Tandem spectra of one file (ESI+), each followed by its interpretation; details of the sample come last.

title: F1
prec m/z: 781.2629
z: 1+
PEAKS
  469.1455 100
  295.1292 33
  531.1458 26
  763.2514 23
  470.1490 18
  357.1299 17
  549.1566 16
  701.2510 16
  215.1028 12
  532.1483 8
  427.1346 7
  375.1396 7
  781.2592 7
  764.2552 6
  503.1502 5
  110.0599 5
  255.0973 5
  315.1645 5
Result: Neutral losses: H2O to 763.2514. By mass alone: 110.0599 C6H8NO+. RT 1.7 min.

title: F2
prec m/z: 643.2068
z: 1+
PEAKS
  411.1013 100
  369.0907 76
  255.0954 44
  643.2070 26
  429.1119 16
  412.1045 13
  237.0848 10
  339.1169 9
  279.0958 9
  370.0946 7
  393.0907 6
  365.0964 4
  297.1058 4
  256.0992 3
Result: Ion formula probably C24H36N4NaO15+. RT 1.4 min.
Peak formulas, by exact mass: 237.0848 = C9H14N2NaO4+; 255.0954 = C9H16N2NaO5+; 279.0958 = C11H16N2NaO5+; 339.1169 = C13H20N2NaO7+; 365.0964 = C14H18N2NaO8+; 369.0907 = C13H18N2NaO9+; 643.2070 = C24H36N4NaO15+ (precursor)

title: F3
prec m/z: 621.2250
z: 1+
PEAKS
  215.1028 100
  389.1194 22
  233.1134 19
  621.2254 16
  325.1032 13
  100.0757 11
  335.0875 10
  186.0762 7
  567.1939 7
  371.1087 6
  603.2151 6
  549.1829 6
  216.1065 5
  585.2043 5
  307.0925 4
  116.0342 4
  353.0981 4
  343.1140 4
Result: Ion formula probably C24H37N4O15+. RT 1.5 min.
Peak formulas, by exact mass: 100.0757 = C5H10NO+; 186.0762 = C8H12NO4+; 215.1028 = C9H15N2O4+; 233.1134 = C9H17N2O5+; 325.1032 = C14H17N2O7+; 335.0875 = C15H15N2O7+; 371.1087 = C15H19N2O9+; 389.1194 = C15H21N2O10+; 567.1939 = C24H31N4O12+ loss of 3 H2O; 585.2043 = C24H33N4O13+ loss of 2 H2O; 603.2151 = C24H35N4O14+ loss of H2O; 621.2254 = C24H37N4O15+ (precursor)

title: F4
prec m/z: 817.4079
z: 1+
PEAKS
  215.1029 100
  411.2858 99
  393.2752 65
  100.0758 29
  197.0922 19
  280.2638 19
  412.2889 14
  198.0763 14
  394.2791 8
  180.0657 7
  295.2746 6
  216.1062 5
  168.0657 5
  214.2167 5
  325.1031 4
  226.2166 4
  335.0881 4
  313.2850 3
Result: By mass alone: 168.0657 C8H10NO3+, 100.0758 C5H10NO+. RT 6.3 min.

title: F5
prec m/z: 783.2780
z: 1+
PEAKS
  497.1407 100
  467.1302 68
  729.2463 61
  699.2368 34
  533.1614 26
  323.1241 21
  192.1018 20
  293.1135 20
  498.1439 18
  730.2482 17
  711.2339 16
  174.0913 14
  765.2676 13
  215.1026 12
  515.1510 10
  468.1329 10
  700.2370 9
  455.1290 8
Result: Neutral losses: H2O to 765.2676, 3 H2O to 729.2463. RT 1.4 min.

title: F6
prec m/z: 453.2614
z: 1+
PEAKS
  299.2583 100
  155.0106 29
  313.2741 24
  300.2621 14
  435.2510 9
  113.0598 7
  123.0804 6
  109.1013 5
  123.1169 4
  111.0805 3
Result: Probably LPG 15:0, C21H43O9P, as [M+H-H2O]+. RT 7.3 min.
Peak formulas, by exact mass: 109.1013 = C8H13+; 113.0598 = C6H9O2+; 123.0804 = C8H11O+; 123.1169 = C9H15+; 155.0106 = C3H8O5P+; 299.2583 = C18H35O3+; 313.2741 = C19H37O3+; 435.2510 = C21H40O7P+ loss of H2O

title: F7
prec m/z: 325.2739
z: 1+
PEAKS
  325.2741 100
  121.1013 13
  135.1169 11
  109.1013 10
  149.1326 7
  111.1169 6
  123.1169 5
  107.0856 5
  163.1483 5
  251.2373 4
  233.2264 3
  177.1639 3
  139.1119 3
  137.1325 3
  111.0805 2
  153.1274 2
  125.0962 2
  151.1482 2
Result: Ion formula probably C20H37O3+. This spectrum alone may not be enough to confirm it. RT 7.0 min.
Peak formulas, by exact mass: 107.0856 = C8H11+; 109.1013 = C8H13+; 111.0805 = C7H11O+; 111.1169 = C8H15+; 121.1013 = C9H13+; 123.1169 = C9H15+; 125.0962 = C8H13O+; 135.1169 = C10H15+; 137.1325 = C10H17+; 139.1119 = C9H15O+; 149.1326 = C11H17+; 151.1482 = C11H19+; 153.1274 = C10H17O+; 163.1483 = C12H19+; 177.1639 = C13H21+; 233.2264 = C17H29+ loss of C3H8O3; 251.2373 = C17H31O+ loss of C3H6O2; 325.2741 = C20H37O3+ (precursor)

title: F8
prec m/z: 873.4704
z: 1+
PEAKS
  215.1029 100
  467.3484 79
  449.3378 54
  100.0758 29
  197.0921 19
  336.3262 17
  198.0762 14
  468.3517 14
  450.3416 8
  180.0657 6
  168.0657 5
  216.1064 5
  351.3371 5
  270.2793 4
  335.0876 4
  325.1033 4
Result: By mass alone: 168.0657 C8H10NO3+, 100.0758 C5H10NO+. RT 7.4 min.

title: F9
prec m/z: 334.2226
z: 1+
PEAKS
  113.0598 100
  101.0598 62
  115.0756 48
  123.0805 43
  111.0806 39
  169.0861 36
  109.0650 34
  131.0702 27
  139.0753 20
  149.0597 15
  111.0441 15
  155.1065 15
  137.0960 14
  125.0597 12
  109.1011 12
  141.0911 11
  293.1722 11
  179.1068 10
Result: C16H32NO6+; most likely C16H28O6 as [M+NH4]+. No structure assigned. RT 7.1 min.
Peak formulas, by exact mass: 101.0598 = C5H9O2+; 109.0650 = C7H9O+; 109.1011 = C8H13+; 111.0441 = C6H7O2+; 111.0806 = C7H11O+; 113.0598 = C6H9O2+; 115.0756 = C6H11O2+; 123.0805 = C8H11O+; 125.0597 = C7H9O2+; 131.0702 = C6H11O3+; 137.0960 = C9H13O+; 139.0753 = C8H11O2+; 141.0911 = C8H13O2+; 149.0597 = C9H9O2+; 155.1065 = C9H15O2+; 169.0861 = C9H13O3+; 179.1068 = C11H15O2+

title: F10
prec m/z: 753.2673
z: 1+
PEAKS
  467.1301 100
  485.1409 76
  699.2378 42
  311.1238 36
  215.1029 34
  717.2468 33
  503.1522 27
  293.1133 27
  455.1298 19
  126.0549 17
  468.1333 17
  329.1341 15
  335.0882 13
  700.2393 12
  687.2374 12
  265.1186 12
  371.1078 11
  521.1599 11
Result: Candidate ion formulas, none certain: C29H45N4O19+, score 0.61. The first would be C29H44N4O19 as [M+H]+. If C29H45N4O19+: fragment formulas: 717.2468 C29H41N4O17+, 699.2378 C29H39N4O16+, 687.2374 C28H39N4O16+, 503.1522 C20H27N2O13+, 485.1409 C20H25N2O12+, 467.1301 C20H23N2O11+, 455.1298 C19H23N2O11+, 335.0882 C15H15N2O7+, 311.1238 C14H19N2O6+, 293.1133 C14H17N2O5+, 265.1186 C13H17N2O4+, 215.1029 C9H15N2O4+, 126.0549 C6H8NO2+. Neutral losses: 2 H2O to 717.2468, 3 H2O to 699.2378. RT 1.5 min.

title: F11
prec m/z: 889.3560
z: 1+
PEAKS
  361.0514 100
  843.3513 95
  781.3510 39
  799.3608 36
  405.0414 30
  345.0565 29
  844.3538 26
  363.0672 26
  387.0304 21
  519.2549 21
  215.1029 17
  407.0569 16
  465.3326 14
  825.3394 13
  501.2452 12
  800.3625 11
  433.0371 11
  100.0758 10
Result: Neutral losses: CH2O2 to 843.3513, CH2O2 + H2O to 825.3394. By mass alone: 100.0758 C5H10NO+. RT 7.1 min.

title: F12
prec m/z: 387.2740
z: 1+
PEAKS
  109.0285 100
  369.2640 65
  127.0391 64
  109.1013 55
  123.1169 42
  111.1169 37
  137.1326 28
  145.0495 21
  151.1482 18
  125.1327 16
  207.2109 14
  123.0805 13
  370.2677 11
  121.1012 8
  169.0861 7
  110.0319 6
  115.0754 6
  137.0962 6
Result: Ion formula probably C21H39O6+. RT 6.9 min.
Peak formulas, by exact mass: 109.0285 = C6H5O2+; 109.1013 = C8H13+; 111.1169 = C8H15+; 115.0754 = C6H11O2+; 121.1012 = C9H13+; 123.0805 = C8H11O+; 123.1169 = C9H15+; 125.1327 = C9H17+; 127.0391 = C6H7O3+; 137.0962 = C9H13O+; 137.1326 = C10H17+; 145.0495 = C6H9O4+; 151.1482 = C11H19+; 169.0861 = C9H13O3+; 207.2109 = C15H27+; 369.2640 = C21H37O5+ loss of H2O

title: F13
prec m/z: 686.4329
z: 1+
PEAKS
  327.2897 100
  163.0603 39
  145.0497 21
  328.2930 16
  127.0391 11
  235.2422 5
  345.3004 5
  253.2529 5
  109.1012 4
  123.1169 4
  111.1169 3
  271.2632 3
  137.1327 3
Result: Ion formula probably C32H64NO14+. RT 7.5 min.
Peak formulas, by exact mass: 109.1012 = C8H13+; 127.0391 = C6H7O3+; 145.0497 = C6H9O4+; 163.0603 = C6H11O5+; 235.2422 = C17H31+; 253.2529 = C17H33O+; 327.2897 = C20H39O3+; 345.3004 = C20H41O4+

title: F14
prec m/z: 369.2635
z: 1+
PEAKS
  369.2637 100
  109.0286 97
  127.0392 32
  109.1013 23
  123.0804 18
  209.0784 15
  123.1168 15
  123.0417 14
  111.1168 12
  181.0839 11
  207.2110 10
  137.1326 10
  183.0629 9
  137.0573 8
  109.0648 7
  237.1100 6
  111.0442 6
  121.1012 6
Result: Ion formula probably C21H37O5+. RT 6.9 min.
Peak formulas, by exact mass: 109.0286 = C6H5O2+; 109.0648 = C7H9O+; 109.1013 = C8H13+; 111.0442 = C6H7O2+; 111.1168 = C8H15+; 121.1012 = C9H13+; 123.0804 = C8H11O+; 123.1168 = C9H15+; 127.0392 = C6H7O3+; 137.1326 = C10H17+; 207.2110 = C15H27+; 369.2637 = C21H37O5+ (precursor)

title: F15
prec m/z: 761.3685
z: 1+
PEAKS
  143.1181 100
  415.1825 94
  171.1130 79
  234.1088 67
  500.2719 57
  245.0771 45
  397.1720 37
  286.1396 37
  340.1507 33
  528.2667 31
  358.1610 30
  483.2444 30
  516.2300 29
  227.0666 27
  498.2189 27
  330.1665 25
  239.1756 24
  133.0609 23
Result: By mass alone: 171.1130 C8H15N2O2+, 143.1181 C7H15N2O+. RT 2.4 min.

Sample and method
Sample origin: Herbiconiux sp. YR403
Acquired on: Q Exactive
Preparation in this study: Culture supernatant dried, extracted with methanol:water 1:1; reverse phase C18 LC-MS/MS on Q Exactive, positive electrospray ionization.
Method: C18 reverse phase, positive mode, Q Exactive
Strain: Herbiconiux sp. YR403
Extract: methanol-water (1:1)
Medium: R2A
Material: culture supernatant
Project: Populus trees 153 microbial isolates
